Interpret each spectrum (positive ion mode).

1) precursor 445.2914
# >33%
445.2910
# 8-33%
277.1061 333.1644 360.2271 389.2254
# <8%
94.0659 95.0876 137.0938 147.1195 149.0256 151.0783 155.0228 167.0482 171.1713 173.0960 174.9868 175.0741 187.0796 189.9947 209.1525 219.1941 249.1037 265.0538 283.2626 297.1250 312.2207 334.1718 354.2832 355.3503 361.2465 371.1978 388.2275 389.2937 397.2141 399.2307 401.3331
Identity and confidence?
Tentative composition C25H42NaO5+. Another ion of the same compound would help confirm this. Observed at 544 s.

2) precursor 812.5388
# >33%
184.0732 812.5358 [C44H79NO10P+ precursor]
# 8-33%
84.0834 86.0954 101.0547 124.9990 [C2H6O4P+] 133.0637 146.9808 173.1380 176.9937 [C5H6O5P+] 183.1124 185.0788 203.1081 229.2034 249.1447 267.2593 292.1947 295.2267 [C18H31O3+] 339.2806 341.3038 [C21H41O3+] 406.2306 537.3938 538.3951 540.0227 629.4737 629.5480 [C41H73O4+] 630.4675 655.4930 669.4680 671.4891 673.5045 698.5371 727.5281 [C41H76O8P+] 753.4691 [C41H70O10P+] 754.4551 794.5258
Best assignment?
C44H79NO10P+; most likely C44H78NO10P as [M+H]+. No structure assigned. Confidence 0.74. Observed at 538 s.

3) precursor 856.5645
# >33%
184.0736
# 8-33%
121.0612 178.1301 185.0732 208.0071 655.4843 656.4999 673.4982 838.5709 840.5675 852.5398 853.5328 854.5544 856.5701 [C46H83NO11P+ precursor]
# <8%
81.0776 157.1263 184.9137 186.0751 305.2008 341.3163 356.2355 385.3203 394.1578 402.2100 402.9478 413.1509 [C23H26O5P+] 441.2793 [C31H37O2+] 465.1063 480.2885 [C26H43NO5P+] 501.3869 524.3717 [C26H55NO7P+] 555.2852 649.8011 657.4955 839.5698 854.5374
What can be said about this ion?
Ion formula C46H83NO11P+; adduct and structure open. A better scan would help confirm this. Confidence 0.95. Observed at 569 s.

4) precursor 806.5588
# >33%
184.0746
# 8-33%
141.1558 185.0763 186.0759 [C8H12NO4+] 258.1158 314.2682 [C18H36NO3+] 333.2843 537.3885 [C28H58O7P+] 650.4539
# <8%
90.9780 125.0033 134.0675 164.9994 175.8846 207.9926 303.1343 [C14H24O5P+] 304.3122 313.1768 [C13H30O6P+] 313.2647 321.1846 [C22H25O2+] 340.7763 364.2904 365.2700 [C22H37O4+] 405.4252 422.3161 538.3904 547.4080 567.6772 576.3537 [C25H55NO11P+] 623.4798 [C37H68O5P+] 669.4506 718.4615 [C37H69NO10P+] 742.4768 802.5386 804.4623 806.5599 [C42H81NO11P+ precursor]
Best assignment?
Tentative composition C42H81NO11P+. A better scan would help confirm this. Confidence 0.54. Observed at 540 s.

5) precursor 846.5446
# >33%
184.0738
# 8-33%
332.0518 [C12H15NO8P+] 341.3004 519.2584 [C21H44O12P+] 560.3930 686.4363 790.4883 [C40H73NO12P+] 846.5495 [C44H81NO12P+ precursor]
# <8%
130.0699 140.0692 151.0148 [C4H8O4P+] 178.2096 208.1303 251.1283 [C14H19O4+] 264.1678 327.1545 345.0907 349.2353 [C21H33O4+] 354.1299 396.1729 452.2535 453.3914 [C28H53O4+] 468.4731 468.9766 479.3752 [C29H51O5+] 551.3665 559.2078 562.4796 594.3792 [C29H57NO9P+] 661.5964 673.2003 687.4406 701.4344 752.5587 793.4644 830.6218
Identity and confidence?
Tentative composition C44H81NO12P+. A better scan would help confirm this. Confidence 0.74. Observed at 558 s.
Candidates for C44H80NO12P [M+H]+, with the chance of each: CCCCCCC=CCCCCCCCC(=O)OCC(COP(=O)([O-])OCC[N+](C)(C)C)OC(=O)CCCCC(=O)CC1C(O)CC(O)C1C=CC(O)CCCCC: 7% | CCCCCCCCCCCCCCCC(=O)OCC(COP(=O)([O-])OCC[N+](C)(C)C)OC(=O)CCCC=CCC1C2CC(OO2)C1C=CC(CCCCC)OO: 3% | something else: 90%

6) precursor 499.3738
# >33%
190.1225 [C12H16NO+] 234.1131 [C13H16NO3+] 236.1281 [C13H18NO3+] 252.1244 [C13H18NO4+] 254.1349
# 8-33%
85.0688 93.0720 105.0705 [C8H9+] 114.0659 121.1007 [C9H13+] 122.1113 136.0847 142.9520 145.0990 163.1132 173.0937 175.1397 178.1382 180.1043 181.1218 [C11H17O2+] 191.1119 200.1361 203.1807 206.1202 208.1340 [C12H18NO2+] 209.1157 209.1388 [C9H21O5+] 211.0979 [C14H13NO+•] 216.1005 218.1209 234.9025 235.1151 237.1352 [C13H19NO3+•] 357.2572 440.2156 442.3016 [C23H42N2O6+•]
Which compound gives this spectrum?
Tentative composition C27H51N2O6+. Another ion of the same compound would help confirm this. Confidence 0.60. Observed at 534 s.

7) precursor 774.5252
# >33%
184.0735
# 8-33%
124.9992 [C2H6O4P+] 143.0923 151.1519 157.0966 175.1502 185.0811 [C9H13O4+] 282.3238 293.2119 [C18H29O3+] 295.2304 337.0991 339.2810 367.2833 [C22H39O4+] 415.1198 512.2935 517.4219 [C33H57O4+] 534.4575 566.2538 607.3021 615.4464 615.4995 [C39H67O5+] 616.4929 [C38H66NO5+]
# <8%
183.8908 184.1200 255.1199 264.9022 278.2172 313.3217 386.1641 397.2228 [C21H33O7+] 449.2916 [C26H41O6+] 455.2395 [C20H40O9P+] 459.2734 [C20H44O9P+] 593.1789 611.4781 [C36H68O5P+] 613.5542
What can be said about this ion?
Probably PS 35:2, C41H76NO10P, as [M+H]+. Confidence 0.74. Observed at 553 s.

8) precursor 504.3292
# >33%
236.1252 [C11H19NNaO3+] 254.1372 444.3074 [C25H43NNaO4+] 504.3292 [C27H47NNaO6+ precursor]
# 8-33%
107.0493 [C7H7O+] 162.1281 [C11H16N+] 163.1136 181.1234 190.1229 [C12H16NO+] 206.1130 208.1340 [C12H18NO2+] 216.0999 [C11H15NNaO2+] 218.1168 [C13H16NO2+] 238.1353 [C17H18O+•] 249.1098 [C12H18NaO4+] 252.1233 [C13H18NO4+] 332.1836 [C17H27NNaO4+] 333.1849 388.2452 [C21H35NNaO4+] 392.2019 [C19H31NNaO6+] 445.3076
# <8%
107.0891 165.1245 [C9H18NaO+] 180.1095 180.1413 209.1182 [C12H17O3+] 247.0938 [C12H16NaO4+] 270.1333 [C13H20NO5+] 305.1711 [C16H26NaO4+] 339.1788 390.1885 [C19H29NNaO6+] 391.2099 [C20H32NaO6+] 412.7876 442.2953 474.2091 502.3143
Annotation?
Tentative composition C27H47NNaO6+. Confidence 0.61. Observed at 531 s.

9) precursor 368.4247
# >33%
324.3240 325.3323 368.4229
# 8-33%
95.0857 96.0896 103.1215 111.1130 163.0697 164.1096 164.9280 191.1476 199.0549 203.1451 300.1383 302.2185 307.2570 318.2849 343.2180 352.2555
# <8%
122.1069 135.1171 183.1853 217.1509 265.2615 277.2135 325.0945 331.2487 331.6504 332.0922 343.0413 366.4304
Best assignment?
Tentative composition C25H54N+. Some main peaks are unassigned, so the spectrum may be mixed. Observed at 547 s.

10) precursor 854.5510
# >33%
184.0737
# 8-33%
185.0749 337.1249 [C10H26O10P+] 537.3928 851.5187 854.5458 [C46H81NO11P+ precursor]
# <8%
104.1050 151.1153 183.1154 [C7H20O3P+] 184.0204 186.0823 193.1924 228.1126 273.1511 282.0635 337.0989 [C20H18O3P+] 337.8845 339.2854 341.1590 [C17H25O7+] 343.1851 369.1831 415.0772 428.9611 474.0279 499.2225 509.3466 [C29H49O7+] 580.3615 [C28H55NO9P+] 671.4907 673.5033 780.5048 792.4587 797.4806 820.6794 836.5530 841.5977 850.5703
What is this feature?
Tentative composition C46H81NO11P+. Confidence 0.59. Observed at 536 s.

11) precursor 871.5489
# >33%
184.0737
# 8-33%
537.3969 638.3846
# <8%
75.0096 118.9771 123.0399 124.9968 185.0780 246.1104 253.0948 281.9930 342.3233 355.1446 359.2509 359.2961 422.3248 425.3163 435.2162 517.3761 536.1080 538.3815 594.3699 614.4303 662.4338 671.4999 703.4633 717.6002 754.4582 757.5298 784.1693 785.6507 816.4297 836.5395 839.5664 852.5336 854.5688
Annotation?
Tentative composition C46H81NO12P+. What was isolated is the M+1 isotope of that ion. Confidence 0.70. Observed at 539 s.

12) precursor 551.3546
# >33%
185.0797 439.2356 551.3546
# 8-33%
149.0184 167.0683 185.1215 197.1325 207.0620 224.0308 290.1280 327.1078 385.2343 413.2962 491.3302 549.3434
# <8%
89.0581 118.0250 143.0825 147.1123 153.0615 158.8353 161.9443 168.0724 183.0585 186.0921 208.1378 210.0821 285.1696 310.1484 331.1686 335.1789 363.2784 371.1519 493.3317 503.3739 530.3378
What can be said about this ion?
Tentative composition C29H52NaO8+. A better scan would help confirm this. Observed at 566 s.

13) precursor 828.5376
# >33%
184.0733
# 8-33%
154.0813 163.1126 [C11H15O+] 185.0742 185.1299 189.0998 299.1846 [C16H27O5+] 307.1520 423.3096 [C25H43O5+] 639.4998 686.4202 769.4833 826.5184 826.5384 828.5291 [C44H79NO11P+ precursor]
# <8%
169.0886 171.1115 294.1720 305.9756 385.2070 389.2242 428.2070 431.3595 437.3542 439.3561 449.1771 455.2982 [C25H43O7+] 472.3620 [C26H50NO6+] 507.2300 533.3864 [C32H53O6+] 535.3301 593.0230 691.5195 711.4201 [C38H64O10P+] 781.2658 790.5224 [C41H77NO11P+]
Annotation?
Tentative composition C44H79NO11P+. Confidence 0.72. Observed at 560 s.

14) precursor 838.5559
# >33%
184.0733
# 8-33%
255.1735 445.2885 655.5058 779.4757 820.5476 [C46H79NO9P+] 821.5378 [C46H78O10P+] 838.5618 [C46H81NO10P+ precursor]
# <8%
54.9119 105.0683 121.1002 [C9H13+] 123.0420 147.1244 151.1468 162.9045 172.9339 178.1194 185.0775 231.1394 259.2702 321.1171 327.2337 [C22H31O2+] 342.3047 418.1070 419.3517 [C27H47O3+] 441.2874 469.2006 [C23H34O8P+] 524.3669 537.3898 [C28H58O7P+] 538.3896 581.5963 590.1994 781.4937 806.5479 818.6516 834.6198
Annotation?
Tentatively the lipid PC 38:6;O2 (C46H80NO10P, [M+H]+). Confidence 0.57. Observed at 546 s.

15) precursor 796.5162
# >33%
184.0744
# 8-33%
55.9212 148.1198 173.0207 [C3H10O6P+] 185.0768 275.1227 314.1670 331.0320 450.2616 [C21H41NO7P+] 534.0995 565.2661 651.5571 [C40H75O6+] 652.5655 655.4825 [C41H68O4P+] 780.4976 [C43H73O10P+•] 793.4932 793.5676 794.5735
# <8%
91.0560 147.0814 [C10H11O+] 183.1128 184.1256 186.0784 366.1873 [C26H24NO+] 378.1925 [C20H28NO6+] 490.7534 519.3595 [C31H52O4P+] 571.4648 594.4583 629.4223 638.4753 654.4880 [C37H69NO6P+] 658.4402 [C35H65NO8P+] 701.6049 780.5790 793.6802
Annotation?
Tentatively the lipid PS 37:5 (C43H74NO10P, [M+H]+). A better scan would help confirm this. Confidence 0.66. Observed at 552 s.

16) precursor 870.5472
# >33%
184.0726
# 8-33%
86.0987 115.0766 121.0658 167.1078 185.0815 [C9H13O4+] 207.9960 321.1036 355.2089 357.1334 [C20H21O6+] 535.9018 537.3929 687.6326 837.4496 870.5374
# <8%
233.1419 233.1783 371.1490 [C21H23O6+] 389.3075 441.2342 462.2136 [C24H32NO8+] 498.0417 550.2481 608.9545 611.4097 [C34H60O7P+] 620.2396 634.5043 [C38H68NO6+] 699.3634 766.5359 [C43H77NO8P+] 786.4913 [C41H73NO11P+] 795.4778 [C43H72O11P+] 821.5396 830.5493 850.5240 855.5693 868.6724
Annotation?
Tentative composition C46H81NO12P+. Confidence 0.57. Observed at 536 s.

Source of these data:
Sample origin: Mus musculus
MS platform: maXis
Sex: female
Genotype: specific pathogen free
Extract: ethanol-water (9:1)
Health: healthy
Method: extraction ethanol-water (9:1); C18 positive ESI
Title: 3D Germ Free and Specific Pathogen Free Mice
Tags: mouse
